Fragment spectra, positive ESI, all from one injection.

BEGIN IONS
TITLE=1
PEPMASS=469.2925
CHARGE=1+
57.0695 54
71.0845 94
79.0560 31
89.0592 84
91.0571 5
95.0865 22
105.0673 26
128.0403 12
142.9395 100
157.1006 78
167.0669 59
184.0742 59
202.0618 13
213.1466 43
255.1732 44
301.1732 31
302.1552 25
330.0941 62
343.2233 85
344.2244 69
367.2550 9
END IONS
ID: Small ions: 157.1006 C12H13+, 89.0592 C4H9O2+, 57.0695 C4H9+. Possible markers: 89.0592 (polyethylene glycol unit). No confident formula. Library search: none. It comes off at 6.6 min.

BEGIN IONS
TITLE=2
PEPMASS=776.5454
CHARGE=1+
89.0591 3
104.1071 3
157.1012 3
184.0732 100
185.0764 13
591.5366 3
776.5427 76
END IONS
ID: A weak lead: PS 35:1, C41H78NO10P, [M+H]+. It comes off at 6.7 min.

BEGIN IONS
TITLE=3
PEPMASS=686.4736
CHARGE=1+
57.0331 12 C3H5O+
57.0699 77 C4H9+
58.0734 8
71.0851 22 C5H11+
85.0272 25
86.0958 73 C5H12N+
89.0601 12
97.1025 8
111.0794 7 C7H11O+
117.0533 8
144.1004 7
146.9819 100 C2H5NaO4P+
184.0725 30
203.1410 8 C12H20NaO+
225.1263 8 C16H17O+
321.0783 8
416.1602 7
503.4081 61
504.4110 50
505.4117 7
627.3987 13 C32H61NaO8P+
628.4055 10
END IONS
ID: Ion C35H70NNaO8P+, likely [M+Na]+ of C35H70NO8P; structure open. Likely class: Glycerophospholipids. It comes off at 6.6 min.

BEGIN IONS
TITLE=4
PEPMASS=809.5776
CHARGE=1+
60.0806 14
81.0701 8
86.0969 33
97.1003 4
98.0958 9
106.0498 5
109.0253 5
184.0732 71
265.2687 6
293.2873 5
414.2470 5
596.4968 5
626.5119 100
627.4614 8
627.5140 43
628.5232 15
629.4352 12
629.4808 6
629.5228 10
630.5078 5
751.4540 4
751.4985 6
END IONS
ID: Small ions: 98.0958 C6H12N+, 86.0969 C5H12N+, 81.0701 C6H9+, 60.0806 C3H10N+. No confident formula. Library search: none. It comes off at 6.7 min.

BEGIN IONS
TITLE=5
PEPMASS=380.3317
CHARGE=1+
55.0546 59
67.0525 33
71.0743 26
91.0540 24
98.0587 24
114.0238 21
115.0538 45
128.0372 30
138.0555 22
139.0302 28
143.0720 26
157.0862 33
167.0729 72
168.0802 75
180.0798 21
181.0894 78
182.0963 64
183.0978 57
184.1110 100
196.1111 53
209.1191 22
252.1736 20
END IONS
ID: Tentative formulas, best first: C27H42N+, score 0.77. Under C27H42N+: assigned ions: 252.1736 C18H22N+, 196.1111 C14H14N+, 184.1110 C13H14N+, 182.0963 C13H12N+, 168.0802 C12H10N+, 115.0538 C9H7+, 91.0540 C7H7+, 55.0546 C4H7+. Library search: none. It comes off at 6.7 min.

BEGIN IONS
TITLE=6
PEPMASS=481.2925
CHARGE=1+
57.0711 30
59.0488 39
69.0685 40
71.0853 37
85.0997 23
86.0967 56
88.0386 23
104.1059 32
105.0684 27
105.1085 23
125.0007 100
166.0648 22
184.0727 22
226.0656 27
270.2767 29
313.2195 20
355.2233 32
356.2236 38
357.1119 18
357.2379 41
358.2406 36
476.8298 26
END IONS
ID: Small ions: 88.0386 C3H6NO2+, 86.0967 C5H12N+, 71.0853 C5H11+, 59.0488 C3H7O+. No confident formula. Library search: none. It comes off at 6.7 min.

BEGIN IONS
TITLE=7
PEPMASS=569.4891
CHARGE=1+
55.0544 7 C4H7+
60.0444 5 C2H6NO+
69.0696 7 C5H9+
70.0650 100 C4H8N+
71.0487 7 C4H7O+
71.0673 7
81.0697 11 C6H9+
95.0837 5
96.0449 5 C5H6NO+
97.0995 10
113.0700 5 C5H9N2O+
114.0348 4
115.0860 30 C5H11N2O+
116.0695 16
116.0834 6
117.0728 5
126.0551 5 C6H8NO2+
145.0148 5
199.1482 4 C15H19+
207.1916 4
208.2038 4
244.0442 7
END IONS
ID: Ion formula probably C33H65N2O5+. Likely class: Carboxylic acids and derivatives. It comes off at 6.6 min.
Candidates for C33H64N2O5 [M+H]+, with the chance of each: 5-amino-2-(9-undecanoyloxyheptadecanoylamino)pentanoic acid, CCCCCCCCCCC(=O)OC(CCCCCCCC)CCCCCCCC(=O)NC(CCCN)C(=O)O (0.14) | 5-amino-2-(8-dodecanoyloxyhexadecanoylamino)pentanoic acid, CCCCCCCCCCCC(=O)OC(CCCCCCCC)CCCCCCC(=O)NC(CCCN)C(=O)O (0.13) | 5-amino-2-(9-decanoyloxyoctadecanoylamino)pentanoic acid, CCCCCCCCCC(=O)OC(CCCCCCCCC)CCCCCCCC(=O)NC(CCCN)C(=O)O (0.13) | CCCCCCCCCCCCCC(=O)OC(CCCCCC)CCCCCCC(=O)NC(CCCN)C(=O)O (0.06) | 5-amino-2-(7-hexadecanoyloxydodecanoylamino)pentanoic acid, CCCCCCCCCCCCCCCC(=O)OC(CCCCC)CCCCCC(=O)NC(CCCN)C(=O)O (0.05) | none of these (0.49)

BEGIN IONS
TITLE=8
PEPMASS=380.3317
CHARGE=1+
69.0703 35 C5H9+
85.0292 18
157.0879 45 C11H11N+•
168.0803 23 C12H10N+
171.1049 47 C12H13N+•
180.0807 26
182.0978 24
184.1107 77
196.1130 25 C14H14N+
198.1295 47
210.1266 18 C15H16N+
214.1574 18
224.1418 19
226.1587 100 C16H20N+
227.1630 32
238.1587 92 C17H20N+
240.1743 23 C17H22N+
252.1750 100 C18H22N+
253.1765 22
266.1909 40 C19H24N+
282.2224 21 C20H28N+
380.3299 74 C27H42N+ precursor
END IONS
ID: Ion formula probably C27H42N+. It comes off at 6.6 min.
Candidates for C27H41N [M+H]+, with the chance of each: CCC=C(CC(CCC)CCC)c1cc(C2=C(C)CCC(C)=C2C)cnc1C (0.15) | none of these (0.85)

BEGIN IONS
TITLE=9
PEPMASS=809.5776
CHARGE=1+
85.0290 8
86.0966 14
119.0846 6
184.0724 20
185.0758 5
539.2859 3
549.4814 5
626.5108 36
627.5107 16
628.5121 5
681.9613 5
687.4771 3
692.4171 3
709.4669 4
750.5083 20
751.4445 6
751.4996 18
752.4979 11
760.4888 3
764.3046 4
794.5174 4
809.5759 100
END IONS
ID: Small ions: 119.0846 C9H11+, 86.0966 C5H12N+, 85.0290 C4H5O2+. No confident formula. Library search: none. It comes off at 6.7 min.

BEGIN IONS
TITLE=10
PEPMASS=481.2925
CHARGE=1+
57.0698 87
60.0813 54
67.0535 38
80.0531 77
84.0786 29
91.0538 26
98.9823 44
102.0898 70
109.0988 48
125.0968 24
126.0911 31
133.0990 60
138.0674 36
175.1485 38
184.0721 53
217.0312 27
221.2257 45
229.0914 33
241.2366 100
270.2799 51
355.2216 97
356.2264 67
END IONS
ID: Small ions: 125.0968 C8H13O+, 91.0538 C7H7+, 67.0535 C5H7+, 60.0813 C3H10N+, 57.0698 C4H9+. Possible markers: 91.0538 (benzyl or tropylium). No confident formula. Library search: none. It comes off at 6.6 min.

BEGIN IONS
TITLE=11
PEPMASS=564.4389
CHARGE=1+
55.0545 7 C4H7+
57.0697 5 C4H9+
58.0646 5 C3H8N+
60.0812 52 C3H10N+
71.0731 19
86.0967 100 C5H12N+
87.0959 6
89.0620 8
90.9512 5
98.9825 13
104.1069 77 C5H14NO+
105.0699 8 C8H9+
105.1086 13
121.0874 8
122.0952 7
123.1178 5
124.9996 52 C2H6O4P+
166.0611 17
169.1013 5 C13H13+
184.0735 14
185.0768 9
446.0714 5
END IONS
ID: Probably LPC O-22:1, C30H62NO6P, as [M+H]+. This scan alone may not settle the call. It comes off at 6.7 min.

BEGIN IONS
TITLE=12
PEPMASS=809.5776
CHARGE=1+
71.0846 6 C5H11+
81.0687 7
85.0272 10
86.0964 100 C5H12N+
87.0998 8
95.0847 6 C7H11+
97.0995 7
104.1082 7
106.0476 6
110.0217 7
124.9996 6 C2H6O4P+
143.0828 7
146.9813 10
184.0732 67
194.1895 6 C13H24N+
232.1161 6
502.3289 8 C26H49NO6P+
596.5015 10
626.5121 12
627.3197 6
627.5153 10 C44H67O2+
628.5228 6
END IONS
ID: Ion formula probably C45H82N2O8P+. It comes off at 6.7 min.

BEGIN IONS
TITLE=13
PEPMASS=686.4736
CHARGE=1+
57.0690 6 C4H9+
73.0267 3
81.0695 4 C6H9+
86.0967 10 C5H12N+
131.0701 3 C6H11O3+
155.1780 4
184.0734 5
205.1957 6 C15H25+
227.1427 3 C16H19O+
241.1099 3
259.2047 3 C18H27O+
269.2638 4
288.2165 5 C15H30NO4+
355.2351 4
426.2423 3
503.4053 16 C30H56NaO4+
504.4101 6
525.3320 3 C27H51NaO6P+
627.3989 57 C32H61NaO8P+
628.4025 31
629.4116 12 C32H63NaO8P+
686.4725 100 C35H70NNaO8P+ precursor
END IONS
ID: Ion C35H70NNaO8P+, likely [M+Na]+ of C35H70NO8P; structure open. Likely class: Glycerophospholipids. It comes off at 6.6 min.

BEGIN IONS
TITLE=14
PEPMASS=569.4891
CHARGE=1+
70.0658 30 C4H8N+
89.0593 16
115.0863 72 C5H11N2O+
116.0881 12
121.0627 9
133.0838 7
141.0644 10
184.0726 9
186.0774 7
209.1886 19
303.9252 9
323.2692 86 C19H35N2O2+
341.2801 39 C19H37N2O3+
342.2825 18
343.2924 7
344.2957 6
359.2899 9 C19H39N2O4+
371.2256 11
459.2873 7
514.2926 6
551.4815 17
569.4886 100 C33H65N2O5+ precursor
END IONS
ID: Ion C33H65N2O5+, likely [M+H]+ of C33H64N2O5; structure open. This scan alone may not settle the call. It comes off at 6.6 min.
Candidates for C33H64N2O5 [M+H]+, with the chance of each: CCCCCCCCCCCCCC(=O)OC(CCCCCC)CCCCCCC(=O)NC(CCCN)C(=O)O (0.12) | 5-amino-2-(9-decanoyloxyoctadecanoylamino)pentanoic acid, CCCCCCCCCC(=O)OC(CCCCCCCCC)CCCCCCCC(=O)NC(CCCN)C(=O)O (0.11) | 5-amino-2-(9-undecanoyloxyheptadecanoylamino)pentanoic acid, CCCCCCCCCCC(=O)OC(CCCCCCCC)CCCCCCCC(=O)NC(CCCN)C(=O)O (0.06) | 5-amino-2-(8-dodecanoyloxyhexadecanoylamino)pentanoic acid, CCCCCCCCCCCC(=O)OC(CCCCCCCC)CCCCCCC(=O)NC(CCCN)C(=O)O (0.06) | none of these (0.65)

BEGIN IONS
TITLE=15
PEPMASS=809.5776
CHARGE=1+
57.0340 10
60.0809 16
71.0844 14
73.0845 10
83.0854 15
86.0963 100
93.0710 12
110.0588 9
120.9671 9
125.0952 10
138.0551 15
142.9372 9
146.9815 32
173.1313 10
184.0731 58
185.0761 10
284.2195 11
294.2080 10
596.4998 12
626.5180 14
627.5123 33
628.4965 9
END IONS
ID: Small ions: 138.0551 C7H8NO2+, 86.0963 C5H12N+, 83.0854 C6H11+, 60.0809 C3H10N+, 57.0340 C3H5O+. No confident formula. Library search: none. It comes off at 6.7 min.

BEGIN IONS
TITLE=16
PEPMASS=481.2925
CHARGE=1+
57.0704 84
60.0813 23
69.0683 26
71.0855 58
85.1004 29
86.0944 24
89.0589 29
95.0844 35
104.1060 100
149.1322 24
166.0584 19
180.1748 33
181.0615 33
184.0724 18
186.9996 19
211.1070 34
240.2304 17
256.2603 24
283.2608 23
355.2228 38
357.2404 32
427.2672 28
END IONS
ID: Small ions: 149.1322 C11H17+, 104.1060 C5H14NO+, 89.0589 C4H9O2+, 85.1004 C6H13+, 71.0855 C5H11+, 60.0813 C3H10N+, 57.0704 C4H9+. Possible markers: 104.1060 (choline), 89.0589 (polyethylene glycol unit). No confident formula. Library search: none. It comes off at 6.7 min.

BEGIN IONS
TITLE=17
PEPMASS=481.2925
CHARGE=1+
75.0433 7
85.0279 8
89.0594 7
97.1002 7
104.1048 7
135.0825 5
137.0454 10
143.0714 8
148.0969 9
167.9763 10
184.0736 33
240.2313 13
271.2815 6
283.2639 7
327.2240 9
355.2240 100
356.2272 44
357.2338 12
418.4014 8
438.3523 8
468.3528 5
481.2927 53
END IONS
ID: Small ions: 148.0969 C6H14NO3+, 89.0594 C4H9O2+, 85.0279 C4H5O2+, 75.0433 C3H7O2+. No confident formula. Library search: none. It comes off at 6.7 min.

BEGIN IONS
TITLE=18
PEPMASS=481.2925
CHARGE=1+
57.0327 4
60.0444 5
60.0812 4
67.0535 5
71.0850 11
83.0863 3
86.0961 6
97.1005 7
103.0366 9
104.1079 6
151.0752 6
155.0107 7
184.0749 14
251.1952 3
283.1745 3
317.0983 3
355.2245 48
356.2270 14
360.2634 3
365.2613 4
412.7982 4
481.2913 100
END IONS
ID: Small ions: 97.1005 C7H13+, 86.0961 C5H12N+, 83.0863 C6H11+, 71.0850 C5H11+, 67.0535 C5H7+, 60.0812 C3H10N+, 60.0444 C2H6NO+, 57.0327 C3H5O+. No confident formula. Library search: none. It comes off at 6.6 min.

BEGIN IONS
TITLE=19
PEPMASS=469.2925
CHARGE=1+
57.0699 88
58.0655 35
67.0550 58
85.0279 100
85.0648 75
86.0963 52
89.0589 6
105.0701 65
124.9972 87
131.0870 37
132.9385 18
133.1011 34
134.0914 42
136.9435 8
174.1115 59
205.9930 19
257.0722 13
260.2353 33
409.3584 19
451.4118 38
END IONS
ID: Small ions: 133.1011 C10H13+, 105.0701 C8H9+, 89.0589 C4H9O2+, 86.0963 C5H12N+, 85.0279 C4H5O2+, 67.0550 C5H7+, 58.0655 C3H8N+, 57.0699 C4H9+. Possible markers: 86.0963 (leucine or isoleucine immonium). No confident formula. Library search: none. It comes off at 6.6 min.

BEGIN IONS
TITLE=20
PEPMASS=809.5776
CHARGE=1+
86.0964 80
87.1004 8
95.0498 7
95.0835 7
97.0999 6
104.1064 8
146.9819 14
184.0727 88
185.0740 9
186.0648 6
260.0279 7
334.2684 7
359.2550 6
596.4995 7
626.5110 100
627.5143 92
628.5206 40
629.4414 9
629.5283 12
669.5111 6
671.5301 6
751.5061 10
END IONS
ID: Small ions: 104.1064 C5H14NO+, 95.0498 C6H7O+, 86.0964 C5H12N+. No confident formula. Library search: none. It comes off at 6.7 min.

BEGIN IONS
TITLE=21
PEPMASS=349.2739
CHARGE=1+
55.0543 4 C4H7+
57.0687 8
71.0849 5 C5H11+
81.0702 4
85.1020 4
89.0579 4
99.0794 8 C6H11O+
107.0857 10 C8H11+
109.0646 4
123.0800 4 C8H11O+
123.1157 4
135.1186 5
175.1467 5
179.1429 100 C12H19O+
180.1454 10
255.2083 4
279.1909 4
286.2556 5
289.2525 9 C20H33O+
298.1949 4
331.2616 10 C22H35O2+
349.2727 80 C22H37O3+ precursor
END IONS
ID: Ion C22H37O3+, likely [M+H]+ of C22H36O3; structure open. It comes off at 6.7 min.
Candidates for C22H36O3 [M+H]+, with the chance of each: 12,15-Epoxy-13,14-dimethyleicosa-10,12,14-trienoic acid, CCCCCc1oc(C=CCCCCCCCCC(=O)O)c(C)c1C (0.08) | 13-(5-pentylfuran-2-yl)tridec-8-enoic acid, CCCCCc1ccc(CCCCC=CCCCCCCC(=O)O)o1 (0.06) | none of these (0.86)

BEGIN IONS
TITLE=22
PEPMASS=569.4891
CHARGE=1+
57.0701 8 C4H9+
67.0552 6
70.0650 85 C4H8N+
71.0683 4
71.0864 5 C5H11+
88.0754 4
95.0837 3
97.0996 3
99.0903 4
114.0535 4
115.0863 100 C5H11N2O+
116.0701 21 C5H10NO2+
116.0890 5
122.1034 3
133.0982 6
141.0656 4 C6H9N2O2+
159.0749 6
305.2586 7 C19H33N2O+
324.2539 5 C19H34NO3+
325.2846 5 C19H37N2O2+
341.2823 4
489.1682 4
END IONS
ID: Ion C33H65N2O5+, likely [M+H]+ of C33H64N2O5; structure open. Likely class: Carboxylic acids and derivatives. It comes off at 6.6 min.
Candidates for C33H64N2O5 [M+H]+, with the chance of each: CCCCCCCCCCCCCC(=O)OC(CCCCCC)CCCCCCC(=O)NC(CCCN)C(=O)O (0.19) | CCCCCCCCCCCCCC(=O)OC(CCCCCCCCCCC)CC(=O)NC(CCCN)C(=O)O (in silico) (0.05) | none of these (0.76)

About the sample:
Organism: Tunicata
MS platform: 6545 Q-TOF LC/MS
Study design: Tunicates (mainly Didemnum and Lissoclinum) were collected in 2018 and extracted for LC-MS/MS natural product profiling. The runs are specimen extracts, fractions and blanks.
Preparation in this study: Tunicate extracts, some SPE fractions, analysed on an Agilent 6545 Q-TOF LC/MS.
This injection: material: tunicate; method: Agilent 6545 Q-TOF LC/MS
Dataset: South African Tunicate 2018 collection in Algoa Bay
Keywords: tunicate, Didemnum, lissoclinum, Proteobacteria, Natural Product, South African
